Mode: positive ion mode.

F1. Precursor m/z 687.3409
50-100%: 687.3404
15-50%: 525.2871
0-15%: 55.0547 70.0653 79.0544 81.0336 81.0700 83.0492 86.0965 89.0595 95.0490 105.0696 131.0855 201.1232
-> Mass differences fit C6H10O5 to 525.2871. Low-mass fragments fit 131.0855 C10H11+, 105.0696 C8H9+, 89.0595 C4H9O2+, 86.0965 C5H12N+, 83.0492 C5H7O+, 81.0700 C6H9+, 81.0336 C5H5O+, 79.0544 C6H7+, 70.0653 C4H8N+, 55.0547 C4H7+. RT 161 s.

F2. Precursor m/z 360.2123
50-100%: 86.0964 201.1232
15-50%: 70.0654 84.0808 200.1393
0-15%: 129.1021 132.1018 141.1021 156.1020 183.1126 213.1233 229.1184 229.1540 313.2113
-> Tentatively Leu-Asp-Ile, CCC(C)C(NC(=O)C(CC(=O)O)NC(=O)C(N)CC(C)C)C(=O)O or a related isomer (C16H29N3O6, [M+H]+). Confidence 0.50. RT 159 s.
Chance of each structure for C16H29N3O6 [M+H]+: Ile-Asp-Ile, CCC(C)C(N)C(=O)NC(CC(=O)O)C(=O)NC(C(=O)O)C(C)CC: 0.13; Leu-Asp-Ile, CCC(C)C(NC(=O)C(CC(=O)O)NC(=O)C(N)CC(C)C)C(=O)O: 0.08; Ile-Asp-Leu, CCC(C)C(N)C(=O)NC(CC(=O)O)C(=O)NC(CC(C)C)C(=O)O: 0.06; Leu-Asp-Leu, CC(C)CC(N)C(=O)NC(CC(=O)O)C(=O)NC(CC(C)C)C(=O)O: 0.06; something else: 0.67
Peak formulas, by exact mass: 229.1540 C11H21N2O3+; 229.1184 C10H17N2O4+; 213.1233 C10H17N2O3+; 201.1232 C9H17N2O3+; 200.1393 C9H18N3O2+; 183.1126 C9H15N2O2+; 156.1020 C8H14NO2+; 141.1021 C7H13N2O+; 132.1018 C6H14NO2+; 129.1021 C6H13N2O+; 86.0964 C5H12N+; 84.0808 C5H10N+; 70.0654 C4H8N+

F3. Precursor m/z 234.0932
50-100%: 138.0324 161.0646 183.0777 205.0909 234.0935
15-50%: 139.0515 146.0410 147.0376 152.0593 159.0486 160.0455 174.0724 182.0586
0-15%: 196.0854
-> Mass differences fit C2H4O2 to 174.0724. RT 155 s.

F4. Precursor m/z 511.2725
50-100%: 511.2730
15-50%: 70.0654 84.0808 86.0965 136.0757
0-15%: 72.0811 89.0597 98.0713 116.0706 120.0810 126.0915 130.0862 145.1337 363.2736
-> Low-mass fragments fit 145.1337 C7H17N2O+, 136.0757 C8H10NO+, 130.0862 C6H12NO2+, 126.0915 C7H12NO+, 120.0810 C8H10N+, 116.0706 C5H10NO2+, 98.0713 C4H8N3+, 89.0597 C4H9O2+, 86.0965 C5H12N+, 84.0808 C5H10N+, 72.0811 C4H10N+, 70.0654 C4H8N+. RT 160 s.

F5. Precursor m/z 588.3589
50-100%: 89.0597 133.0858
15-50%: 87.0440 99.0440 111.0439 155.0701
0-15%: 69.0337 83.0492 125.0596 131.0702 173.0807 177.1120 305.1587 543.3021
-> C26H54NO13+; most likely C26H50O13 as [M+NH4]+. No structure assigned. Confidence 0.86. RT 168 s.
Peak formulas, by exact mass: 543.3021 C24H47O13+ loss of C2H7N; 305.1587 C14H25O7+; 177.1120 C8H17O4+; 173.0807 C8H13O4+; 155.0701 C8H11O3+; 131.0702 C6H11O3+; 125.0596 C7H9O2+; 111.0439 C6H7O2+; 99.0440 C5H7O2+; 89.0597 C4H9O2+; 87.0440 C4H7O2+; 83.0492 C5H7O+; 69.0337 C4H5O+

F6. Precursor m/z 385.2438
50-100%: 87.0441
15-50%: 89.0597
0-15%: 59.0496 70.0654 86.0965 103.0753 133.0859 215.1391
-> Ion formula probably C17H37O9+. This ion alone may not settle the call. Confidence 0.87. RT 167 s.
Peak formulas, by exact mass: 103.0753 C5H11O2+; 89.0597 C4H9O2+; 87.0441 C4H7O2+; 59.0496 C3H7O+

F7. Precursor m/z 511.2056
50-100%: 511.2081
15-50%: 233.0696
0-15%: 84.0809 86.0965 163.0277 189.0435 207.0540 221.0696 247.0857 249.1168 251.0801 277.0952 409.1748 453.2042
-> Low-mass fragments fit 86.0965 C5H12N+, 84.0809 C5H10N+. RT 165 s.

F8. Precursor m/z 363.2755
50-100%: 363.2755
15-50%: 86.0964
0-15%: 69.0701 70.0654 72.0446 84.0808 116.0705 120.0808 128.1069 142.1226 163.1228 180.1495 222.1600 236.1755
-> Low-mass fragments fit 163.1228 C10H15N2+, 142.1226 C8H16NO+, 128.1069 C7H14NO+, 120.0808 C8H10N+, 116.0705 C5H10NO2+, 86.0964 C5H12N+, 84.0808 C5H10N+, 72.0446 C3H6NO+, 70.0654 C4H8N+, 69.0701 C5H9+. Ranked ion formulas (unconfirmed): C20H35N4O2+ (score 0.33, explains 94%). RT 160 s.

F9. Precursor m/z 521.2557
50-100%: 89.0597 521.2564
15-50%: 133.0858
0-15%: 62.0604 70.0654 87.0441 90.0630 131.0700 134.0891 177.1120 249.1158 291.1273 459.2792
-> C22H42NaO12+; most likely C22H42O12 as [M+Na]+. No structure assigned. This ion alone may not settle the call. Confidence 0.89. RT 162 s.
Peak formulas, by exact mass: 521.2564 C22H42NaO12+ (precursor); 177.1120 C8H17O4+; 89.0597 C4H9O2+; 87.0441 C4H7O2+

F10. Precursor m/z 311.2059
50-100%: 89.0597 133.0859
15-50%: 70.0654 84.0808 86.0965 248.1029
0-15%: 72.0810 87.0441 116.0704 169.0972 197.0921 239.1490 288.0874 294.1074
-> Low-mass fragments fit 169.0972 C8H13N2O2+, 116.0704 C5H10NO2+, 89.0597 C4H9O2+, 87.0441 C4H7O2+, 86.0965 C5H12N+, 84.0808 C5H10N+, 72.0810 C4H10N+, 70.0654 C4H8N+. RT 160 s.

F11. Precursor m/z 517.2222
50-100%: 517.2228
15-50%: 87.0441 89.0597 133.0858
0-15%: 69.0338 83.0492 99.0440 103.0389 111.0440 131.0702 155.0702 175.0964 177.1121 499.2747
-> Low-mass fragments fit 155.0702 C8H11O3+, 131.0702 C6H11O3+, 111.0440 C6H7O2+, 103.0389 C4H7O3+, 99.0440 C5H7O2+, 89.0597 C4H9O2+, 87.0441 C4H7O2+, 83.0492 C5H7O+, 69.0338 C4H5O+. Ranked ion formulas (unconfirmed): C31H33O7+ (score 0.48, explains 89%). RT 166 s.

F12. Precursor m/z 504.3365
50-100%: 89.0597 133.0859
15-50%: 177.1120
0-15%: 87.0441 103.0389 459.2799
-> [M+NH4]+ of C22H46O11; best candidate, uncertain: CCOCCOCCOCCOCCOCCOCCOCCOCCOCCOCCO. Confidence 0.64. RT 163 s.
Chance of each structure for C22H46O11 [M+NH4]+: CCOCCOCCOCCOCCOCCOCCOCCOCCOCCOCCO: 0.64; OCCOCCOCCOCCOCCCCOCCOCCOCCOCCOCCO: 0.03; something else: 0.33
Peak formulas, by exact mass: 459.2799 C20H43O11+ loss of C2H7N; 177.1120 C8H17O4+; 103.0389 C4H7O3+; 89.0597 C4H9O2+; 87.0441 C4H7O2+

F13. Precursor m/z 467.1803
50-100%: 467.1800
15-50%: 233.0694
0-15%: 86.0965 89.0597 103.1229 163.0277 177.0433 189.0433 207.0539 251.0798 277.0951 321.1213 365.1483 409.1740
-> Mass differences fit C6H10O4 to 321.1213. Low-mass fragments fit 103.1229 C5H15N2+, 89.0597 C4H9O2+, 86.0965 C5H12N+. RT 155 s.

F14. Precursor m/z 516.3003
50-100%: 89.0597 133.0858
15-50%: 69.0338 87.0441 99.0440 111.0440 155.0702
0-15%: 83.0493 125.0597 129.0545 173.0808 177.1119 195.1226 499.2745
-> Ion formula probably C22H46NO12+. Confidence 0.69. RT 162 s.
Chance of each structure for C22H42O12 [M+NH4]+: OCCOCCOCCOCCOC1COC2C(OCCOCCOCCOCCO)COC12: 0.28; O=C(CCCCC(=O)OCCOCCOCCOCCO)OCCOCCOCCOCCO: 0.06; OCCOCCOCCOCCOCCOC1COC2C(OCCOCCOCCO)COC12 (in silico): 0.03; something else: 0.63
Peak formulas, by exact mass: 499.2745 C22H43O12+ loss of NH3; 195.1226 C8H19O5+; 177.1119 C8H17O4+; 173.0808 C8H13O4+; 155.0702 C8H11O3+; 129.0545 C6H9O3+; 125.0597 C7H9O2+; 111.0440 C6H7O2+; 99.0440 C5H7O2+; 89.0597 C4H9O2+; 87.0441 C4H7O2+; 83.0493 C5H7O+; 69.0338 C4H5O+

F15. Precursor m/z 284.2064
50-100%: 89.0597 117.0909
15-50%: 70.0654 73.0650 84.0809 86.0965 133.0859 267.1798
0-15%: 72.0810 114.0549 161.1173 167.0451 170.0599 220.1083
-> [M+NH4]+ of C12H26O6; best candidate, uncertain: 3,6,9,12,15-Pentaoxaheptadecan-1-ol, CCOCCOCCOCCOCCOCCO. Likely class: Organooxygen compounds. Confidence 0.59. RT 151 s.
Chance of each structure for C12H26O6 [M+NH4]+: 3,6,9,12,15-Pentaoxaheptadecan-1-ol, CCOCCOCCOCCOCCOCCO: 0.59; something else: 0.41
Peak formulas, by exact mass: 267.1798 C12H27O6+ loss of NH3; 117.0909 C6H13O2+; 89.0597 C4H9O2+; 73.0650 C4H9O+

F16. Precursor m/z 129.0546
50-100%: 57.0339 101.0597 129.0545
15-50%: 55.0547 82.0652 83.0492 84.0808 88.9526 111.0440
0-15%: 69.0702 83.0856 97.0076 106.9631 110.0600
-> Mass differences fit H2O to 111.0440, CO to 101.0597, CH2O2 to 83.0492, C2H2O3 to 55.0547. Low-mass fragments fit 111.0440 C6H7O2+, 101.0597 C5H9O2+, 83.0492 C5H7O+, 69.0702 C5H9+, 57.0339 C3H5O+, 55.0547 C4H7+. RT 152 s.

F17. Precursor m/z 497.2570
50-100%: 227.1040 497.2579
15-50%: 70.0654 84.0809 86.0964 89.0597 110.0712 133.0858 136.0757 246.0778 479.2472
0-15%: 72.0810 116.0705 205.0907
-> Mass differences fit H2O to 479.2472. Low-mass fragments fit 136.0757 C8H10NO+, 116.0705 C5H10NO2+, 110.0712 C5H8N3+, 89.0597 C4H9O2+, 86.0964 C5H12N+, 84.0809 C5H10N+, 72.0810 C4H10N+, 70.0654 C4H8N+. Ranked ion formulas (unconfirmed): C21H38N4NaO8+ (score 0.08, explains 100%). RT 154 s.

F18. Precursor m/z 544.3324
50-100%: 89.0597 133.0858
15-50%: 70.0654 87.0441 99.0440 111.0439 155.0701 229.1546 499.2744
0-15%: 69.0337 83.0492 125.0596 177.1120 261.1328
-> Ion formula probably C24H50NO12+. Confidence 0.75. RT 161 s.
Peak formulas, by exact mass: 499.2744 C22H43O12+ loss of C2H7N; 261.1328 C12H21O6+; 177.1120 C8H17O4+; 155.0701 C8H11O3+; 125.0596 C7H9O2+; 111.0439 C6H7O2+; 99.0440 C5H7O2+; 89.0597 C4H9O2+; 87.0441 C4H7O2+; 83.0492 C5H7O+; 69.0337 C4H5O+

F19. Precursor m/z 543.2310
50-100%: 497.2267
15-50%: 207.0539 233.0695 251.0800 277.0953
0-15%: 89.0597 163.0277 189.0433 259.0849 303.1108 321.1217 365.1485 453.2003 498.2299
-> Ion formula probably C26H36N2NaO9+. This ion alone may not settle the call. Confidence 0.71. RT 163 s.
Peak formulas, by exact mass: 497.2267 C25H34N2NaO7+ loss of CH2O2; 365.1485 C19H22N2NaO4+; 321.1217 C17H18N2NaO3+; 303.1108 C17H16N2NaO2+; 277.0953 C15H14N2NaO2+; 259.0849 C15H12N2NaO+; 251.0800 C13H12N2NaO2+; 233.0695 C13H10N2NaO+; 89.0597 C4H9O2+

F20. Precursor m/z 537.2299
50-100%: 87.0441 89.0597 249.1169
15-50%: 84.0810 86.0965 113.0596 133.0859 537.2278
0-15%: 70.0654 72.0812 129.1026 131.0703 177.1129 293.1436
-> Low-mass fragments fit 131.0703 C6H11O3+, 129.1026 C6H13N2O+, 113.0596 C6H9O2+, 89.0597 C4H9O2+, 87.0441 C4H7O2+, 86.0965 C5H12N+, 84.0810 C5H10N+, 72.0812 C4H10N+, 70.0654 C4H8N+. RT 163 s.

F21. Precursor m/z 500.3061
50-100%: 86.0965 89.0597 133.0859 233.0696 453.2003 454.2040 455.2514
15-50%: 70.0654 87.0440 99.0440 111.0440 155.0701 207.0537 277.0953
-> Ion formula probably C23H42N5O7+. This scan alone may not settle the call. Confidence 0.59. RT 153 s.
Peak formulas, by exact mass: 455.2514 C21H35N4O7+ loss of C2H7N; 233.0696 C13H7N5+•; 155.0701 C8H11O3+; 111.0440 C6H7O2+; 99.0440 C5H7O2+; 89.0597 C4H9O2+; 87.0440 C4H7O2+; 86.0965 C5H12N+; 70.0654 C4H8N+

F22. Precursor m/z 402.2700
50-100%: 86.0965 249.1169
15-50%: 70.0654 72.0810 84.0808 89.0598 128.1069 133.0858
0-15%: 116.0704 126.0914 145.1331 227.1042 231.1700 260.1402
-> Ion formula C17H40NO9+; adduct and structure open. This scan alone may not settle the call. Confidence 0.96. RT 163 s.
Peak formulas, by exact mass: 89.0598 C4H9O2+

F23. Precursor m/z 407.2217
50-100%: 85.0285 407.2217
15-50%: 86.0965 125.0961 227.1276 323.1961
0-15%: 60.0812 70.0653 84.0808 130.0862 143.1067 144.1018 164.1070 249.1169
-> C18H35N2O6S+; most likely C18H34N2O6S as [M+H]+. No structure assigned. This scan alone may not settle the call. Confidence 0.85. RT 162 s.
Chance of each structure for C18H34N2O6S [M+H]+: CCCCCC(CC(=O)OC(CC(=O)[O-])C[N+](C)(C)C)SCC(N)C(=O)O (in silico): 0.15; something else: 0.85
Peak formulas, by exact mass: 407.2217 C18H35N2O6S+ (precursor); 323.1961 C17H27N2O4+ loss of CH8O2S; 227.1276 C12H19O4+; 164.1070 C10H14NO+; 144.1018 C7H14NO2+; 143.1067 C8H15O2+; 130.0862 C6H12NO2+; 125.0961 C8H13O+; 86.0965 C5H12N+; 85.0285 C4H5O2+; 84.0808 C5H10N+; 70.0653 C4H8N+; 60.0812 C3H10N+

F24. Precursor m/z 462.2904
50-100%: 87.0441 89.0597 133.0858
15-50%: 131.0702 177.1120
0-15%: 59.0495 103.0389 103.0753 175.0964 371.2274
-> Tentatively OCCOCCOCCOCCOCCOCCOCCOCCOCCOCO or a related isomer (C19H40O11, [M+NH4]+). Confidence 0.51. RT 159 s.
Peak formulas, by exact mass: 371.2274 C16H35O9+ loss of C3H9NO2; 177.1120 C8H17O4+; 175.0964 C8H15O4+; 131.0702 C6H11O3+; 103.0753 C5H11O2+; 103.0389 C4H7O3+; 89.0597 C4H9O2+; 87.0441 C4H7O2+; 59.0495 C3H7O+

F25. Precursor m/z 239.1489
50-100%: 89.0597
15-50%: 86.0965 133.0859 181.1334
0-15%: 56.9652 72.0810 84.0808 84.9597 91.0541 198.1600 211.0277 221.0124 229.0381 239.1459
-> Low-mass fragments fit 89.0597 C4H9O2+, 86.0965 C5H12N+, 84.0808 C5H10N+, 72.0810 C4H10N+. RT 167 s.

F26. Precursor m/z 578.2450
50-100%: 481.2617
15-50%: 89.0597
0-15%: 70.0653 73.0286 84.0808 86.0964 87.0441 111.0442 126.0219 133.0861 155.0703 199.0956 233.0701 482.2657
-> Ion formula probably C20H45NNaO14S+. This ion alone may not settle the call. Confidence 0.84. RT 152 s.
Peak formulas, by exact mass: 481.2617 C20H42NaO11+ loss of H3NO3S; 199.0956 C10H15O4+; 155.0703 C8H11O3+; 126.0219 C2H8NO3S+; 111.0442 C6H7O2+; 89.0597 C4H9O2+; 87.0441 C4H7O2+; 86.0964 C5H12N+; 84.0808 C5H10N+; 70.0653 C4H8N+

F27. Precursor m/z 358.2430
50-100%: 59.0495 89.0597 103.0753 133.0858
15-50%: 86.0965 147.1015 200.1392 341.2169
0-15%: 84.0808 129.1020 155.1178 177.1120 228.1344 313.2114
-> [M+NH4]+ of C15H32O8, probably COCCOCCOCCOCCOCCOCCOCCO. Confidence 0.78. RT 157 s.
Chance of each structure for C15H32O8 [M+NH4]+: COCCOCCOCCOCCOCCOCCOCCO: 0.78; something else: 0.22
Peak formulas, by exact mass: 341.2169 C15H33O8+ loss of NH3; 177.1120 C8H17O4+; 147.1015 C7H15O3+; 103.0753 C5H11O2+; 89.0597 C4H9O2+; 59.0495 C3H7O+

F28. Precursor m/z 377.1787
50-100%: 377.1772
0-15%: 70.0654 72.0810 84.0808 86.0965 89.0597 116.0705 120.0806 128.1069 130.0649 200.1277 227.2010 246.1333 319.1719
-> Low-mass fragments fit 130.0649 C9H8N+, 120.0806 C8H10N+, 116.0705 C5H10NO2+, 89.0597 C4H9O2+, 86.0965 C5H12N+, 84.0808 C5H10N+, 72.0810 C4H10N+, 70.0654 C4H8N+. RT 159 s.

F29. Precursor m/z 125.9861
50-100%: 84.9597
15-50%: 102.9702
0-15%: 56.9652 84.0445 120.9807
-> Reads as calcium adduct ion (CaC3H4NO2+). Confidence 0.65. RT 153 s.

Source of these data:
Species: Homo sapiens
MS platform: Q Exactive
Study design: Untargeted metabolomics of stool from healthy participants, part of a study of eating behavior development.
Clinical group: healthy
Method: C18 RP-UHPLC, Q Exactive, positive mode
Material: stool
Extract: ethanol-water (9:1)
Data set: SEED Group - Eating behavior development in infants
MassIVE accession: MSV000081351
